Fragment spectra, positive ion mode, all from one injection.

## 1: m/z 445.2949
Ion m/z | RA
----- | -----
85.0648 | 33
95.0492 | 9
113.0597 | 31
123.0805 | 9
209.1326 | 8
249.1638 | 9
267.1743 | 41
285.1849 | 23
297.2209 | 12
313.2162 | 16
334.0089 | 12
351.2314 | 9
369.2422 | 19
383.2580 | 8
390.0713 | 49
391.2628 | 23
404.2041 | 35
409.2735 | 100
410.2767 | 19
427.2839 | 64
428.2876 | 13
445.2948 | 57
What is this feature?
Ion C27H41O5+, likely [M+H]+ of C27H40O5; structure open. Estimated probability 0.80. Elutes at 4.9 min.
Peak assignments: m/z 85.0648 C5H9O+ | m/z 95.0492 C6H7O+ | m/z 113.0597 C6H9O2+ | m/z 123.0805 C8H11O+ | m/z 209.1326 C16H17+ | m/z 267.1743 C19H23O+ | m/z 285.1849 C19H25O2+ | m/z 297.2209 C21H29O+ | m/z 313.2162 C21H29O2+ | m/z 351.2314 C24H31O2+ loss of C3H10O3 | m/z 369.2422 C24H33O3+ loss of C3H8O2 | m/z 383.2580 C25H35O3+ loss of C2H6O2 | m/z 391.2628 C27H35O2+ loss of 3 H2O | m/z 409.2735 C27H37O3+ loss of 2 H2O | m/z 427.2839 C27H39O4+ loss of H2O | m/z 445.2948 precursor

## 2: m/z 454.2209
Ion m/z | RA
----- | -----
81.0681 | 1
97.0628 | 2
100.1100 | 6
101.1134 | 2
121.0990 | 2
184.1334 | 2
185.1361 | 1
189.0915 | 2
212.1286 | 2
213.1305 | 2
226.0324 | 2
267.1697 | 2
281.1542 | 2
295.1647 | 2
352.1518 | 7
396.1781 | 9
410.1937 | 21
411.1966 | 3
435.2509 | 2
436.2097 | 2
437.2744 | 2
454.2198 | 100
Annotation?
Ion formula probably C24H33NNaO6+. Estimated probability 0.63. Elutes at 4.9 min.
Peak assignments: m/z 97.0628 C4H10NaO+ | m/z 184.1334 C10H18NO2+ | m/z 189.0915 C12H13O2+ | m/z 212.1286 C11H18NO3+ | m/z 226.0324 C7H9NNaO6+ | m/z 281.1542 C19H21O2+ | m/z 352.1518 C19H23NNaO4+ | m/z 396.1781 C21H27NNaO5+ loss of C3H6O | m/z 410.1937 C22H29NNaO5+ loss of C2H4O | m/z 436.2097 C24H31NNaO5+ loss of H2O | m/z 454.2198 precursor

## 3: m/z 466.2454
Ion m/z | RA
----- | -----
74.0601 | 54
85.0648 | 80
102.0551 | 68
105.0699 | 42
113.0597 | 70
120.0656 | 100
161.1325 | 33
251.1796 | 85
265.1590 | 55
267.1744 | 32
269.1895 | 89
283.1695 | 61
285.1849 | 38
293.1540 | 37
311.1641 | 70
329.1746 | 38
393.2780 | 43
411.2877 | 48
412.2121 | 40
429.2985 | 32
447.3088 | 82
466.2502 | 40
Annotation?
Ion C24H36NO8+, likely [M+H]+ of C24H35NO8; structure open. Estimated probability 0.88. Elutes at 4.9 min.
Peak assignments: m/z 74.0601 C3H8NO+ | m/z 85.0648 C5H9O+ | m/z 102.0551 C4H8NO2+ | m/z 105.0699 C8H9+ | m/z 113.0597 C6H9O2+ | m/z 120.0656 C4H10NO3+ | m/z 161.1325 C12H17+ | m/z 251.1796 C19H23+ | m/z 267.1744 C19H23O+ | m/z 269.1895 C19H25O+ | m/z 283.1695 C19H23O2+ | m/z 285.1849 C19H25O2+ | m/z 329.1746 C20H25O4+ | m/z 412.2121 C24H30NO5+ loss of 3 H2O

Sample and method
Organism: Alternaria
Instrument: Q Exactive
Sample: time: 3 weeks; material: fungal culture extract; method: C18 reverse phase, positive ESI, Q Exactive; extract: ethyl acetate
Title: Chemical and Genetic Fungal Diversity
